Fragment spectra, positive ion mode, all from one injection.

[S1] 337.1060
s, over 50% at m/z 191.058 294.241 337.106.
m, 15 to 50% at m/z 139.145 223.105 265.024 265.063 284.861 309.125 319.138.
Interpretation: Tentative composition C18H18NaO5+. This ion alone may not settle the call. Much of the strong signal is not assigned to this ion. RT = 1.7 min

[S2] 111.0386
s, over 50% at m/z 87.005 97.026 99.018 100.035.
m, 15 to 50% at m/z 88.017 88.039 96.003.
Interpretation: Unassigned. RT = 1.8 min

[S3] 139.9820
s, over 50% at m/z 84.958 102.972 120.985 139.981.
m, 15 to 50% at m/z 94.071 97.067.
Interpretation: Reads as inorganic or metal-containing ion. This scan alone may not settle the call. RT = 1.8 min

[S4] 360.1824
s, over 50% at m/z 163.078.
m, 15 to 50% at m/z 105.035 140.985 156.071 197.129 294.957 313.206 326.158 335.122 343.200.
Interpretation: Tentative composition C20H26NO5+. This scan alone may not settle the call. Much of the strong signal is not assigned to this ion. RT = 1.8 min

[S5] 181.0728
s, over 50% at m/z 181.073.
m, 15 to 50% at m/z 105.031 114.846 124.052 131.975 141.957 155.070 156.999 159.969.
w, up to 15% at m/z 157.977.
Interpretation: Reads as inorganic or metal-containing ion. This scan alone may not settle the call. RT = 1.8 min

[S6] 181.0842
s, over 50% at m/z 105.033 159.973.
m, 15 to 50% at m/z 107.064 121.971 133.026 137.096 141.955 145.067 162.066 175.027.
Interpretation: Tentative composition C8H14NaO3+. This ion alone may not settle the call. Much of the strong signal is not assigned to this ion. RT = 1.9 min

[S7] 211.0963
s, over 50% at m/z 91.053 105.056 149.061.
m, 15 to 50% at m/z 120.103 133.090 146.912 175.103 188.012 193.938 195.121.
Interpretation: Tentative composition C11H15O4+. RT = 1.9 min

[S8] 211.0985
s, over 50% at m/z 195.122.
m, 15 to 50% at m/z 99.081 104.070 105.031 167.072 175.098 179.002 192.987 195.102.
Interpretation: Tentative composition C11H15O4+. This scan alone may not settle the call. Much of the strong signal is not assigned to this ion. RT = 2.0 min

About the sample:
Sample origin: Homo sapiens
Acquired on: maXis
Material: skin swab, Foot
Method: C18 positive ESI, maXis Q-TOF
Treatment: personal products resumed
Time: week 9
Clinical group: healthy
Project: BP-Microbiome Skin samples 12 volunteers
